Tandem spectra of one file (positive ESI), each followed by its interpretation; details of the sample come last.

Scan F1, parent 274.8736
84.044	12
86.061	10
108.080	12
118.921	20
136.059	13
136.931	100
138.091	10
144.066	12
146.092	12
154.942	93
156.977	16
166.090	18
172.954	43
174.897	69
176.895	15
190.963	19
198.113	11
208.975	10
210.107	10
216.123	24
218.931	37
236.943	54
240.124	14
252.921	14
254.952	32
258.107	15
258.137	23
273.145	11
No confident formula. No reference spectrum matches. RT 15 s.

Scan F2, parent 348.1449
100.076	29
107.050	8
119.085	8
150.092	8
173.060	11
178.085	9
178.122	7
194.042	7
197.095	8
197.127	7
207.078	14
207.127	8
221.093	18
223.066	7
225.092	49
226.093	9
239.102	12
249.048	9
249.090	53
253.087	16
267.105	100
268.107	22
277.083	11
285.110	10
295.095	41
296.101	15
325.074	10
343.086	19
Best ion formula, uncertain: C18H22NO6+. This scan alone may not settle the call. Some main peaks are unassigned, so the spectrum may be mixed. RT 226 s.

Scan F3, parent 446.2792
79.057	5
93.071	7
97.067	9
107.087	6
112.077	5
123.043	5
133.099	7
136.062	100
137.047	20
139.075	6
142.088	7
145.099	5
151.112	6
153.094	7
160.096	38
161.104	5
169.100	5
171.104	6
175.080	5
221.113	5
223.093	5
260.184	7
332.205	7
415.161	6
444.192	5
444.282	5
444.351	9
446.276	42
By mass alone: 107.087 C8H11+, 93.071 C7H9+. No confident formula. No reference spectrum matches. RT 262 s.

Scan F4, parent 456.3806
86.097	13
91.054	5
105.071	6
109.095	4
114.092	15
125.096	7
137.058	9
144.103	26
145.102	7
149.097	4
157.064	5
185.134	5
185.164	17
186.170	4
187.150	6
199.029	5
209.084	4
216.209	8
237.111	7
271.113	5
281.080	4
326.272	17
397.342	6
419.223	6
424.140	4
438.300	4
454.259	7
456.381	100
By mass alone: 145.102 C11H13+, 144.103 C7H14NO2+, 105.071 C8H9+, 91.054 C7H7+, 86.097 C5H12N+. No confident formula. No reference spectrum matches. RT 271 s.

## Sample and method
Species: Rhinoceros unicornis
MS platform: maXis
Study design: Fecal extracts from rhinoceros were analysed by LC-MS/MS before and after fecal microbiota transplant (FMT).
Extract: methanol
Material: feces
Method: maXis C18 UHPLC positive
Project: SD Zoo - Rhino FMT - Maxis
